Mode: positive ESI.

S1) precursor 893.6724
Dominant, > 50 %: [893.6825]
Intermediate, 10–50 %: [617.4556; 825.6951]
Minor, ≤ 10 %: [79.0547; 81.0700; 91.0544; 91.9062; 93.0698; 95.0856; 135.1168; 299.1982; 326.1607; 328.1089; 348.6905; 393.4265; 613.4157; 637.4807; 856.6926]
By mass alone: 135.1168 C10H15+, 95.0856 C7H11+, 93.0698 C7H9+, 91.0544 C7H7+, 81.0700 C6H9+, 79.0547 C6H7+. Commonly read as 91.0544 (benzyl or tropylium), though other structures fit. Elutes at 811 s.

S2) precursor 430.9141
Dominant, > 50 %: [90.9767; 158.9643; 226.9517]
Probably not a sample metabolite as such: salt cluster ion, C6H6O12Na7+. (p = 0.84). Elutes at 811 s.

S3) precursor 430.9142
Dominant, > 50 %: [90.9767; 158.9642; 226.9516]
Probably not a sample metabolite as such: salt cluster ion, C6H6O12Na7+. (p = 0.84). Elutes at 816 s.

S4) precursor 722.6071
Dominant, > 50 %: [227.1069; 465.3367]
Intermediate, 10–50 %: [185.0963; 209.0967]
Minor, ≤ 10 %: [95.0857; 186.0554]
Candidate ion formulas, none certain: C47H80NO4+ (95% of fragment height). Elutes at 808 s.

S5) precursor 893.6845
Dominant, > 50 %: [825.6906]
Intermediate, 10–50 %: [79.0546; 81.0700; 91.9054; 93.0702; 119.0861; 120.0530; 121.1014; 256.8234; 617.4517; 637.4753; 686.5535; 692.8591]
By mass alone: 121.1014 C9H13+, 119.0861 C9H11+, 93.0702 C7H9+, 81.0700 C6H9+, 79.0546 C6H7+. Elutes at 813 s.

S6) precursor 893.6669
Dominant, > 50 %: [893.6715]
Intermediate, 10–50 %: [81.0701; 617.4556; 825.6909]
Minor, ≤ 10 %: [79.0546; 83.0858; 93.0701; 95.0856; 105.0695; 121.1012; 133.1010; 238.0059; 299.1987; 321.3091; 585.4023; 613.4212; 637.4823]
By mass alone: 133.1010 C10H13+, 121.1012 C9H13+, 105.0695 C8H9+, 95.0856 C7H11+, 93.0701 C7H9+, 83.0858 C6H11+, 81.0701 C6H9+, 79.0546 C6H7+. Elutes at 810 s.

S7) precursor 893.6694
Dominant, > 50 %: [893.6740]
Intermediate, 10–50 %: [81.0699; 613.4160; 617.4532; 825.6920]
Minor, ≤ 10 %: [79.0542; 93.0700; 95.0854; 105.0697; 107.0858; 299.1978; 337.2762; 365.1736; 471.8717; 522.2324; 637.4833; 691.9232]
By mass alone: 107.0858 C8H11+, 105.0697 C8H9+, 95.0854 C7H11+, 93.0700 C7H9+, 81.0699 C6H9+, 79.0542 C6H7+. Elutes at 810 s.

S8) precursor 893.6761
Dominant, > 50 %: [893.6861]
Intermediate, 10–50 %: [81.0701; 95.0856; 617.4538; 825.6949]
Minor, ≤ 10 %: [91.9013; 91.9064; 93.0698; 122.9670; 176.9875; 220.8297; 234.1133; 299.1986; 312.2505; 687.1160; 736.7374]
By mass alone: 95.0856 C7H11+, 93.0698 C7H9+, 81.0701 C6H9+. Elutes at 812 s.

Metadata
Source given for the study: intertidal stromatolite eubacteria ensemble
Mass spectrometer: Q Exactive
Preparation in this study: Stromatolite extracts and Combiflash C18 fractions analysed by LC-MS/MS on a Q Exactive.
Setting: intertidal pool
Study: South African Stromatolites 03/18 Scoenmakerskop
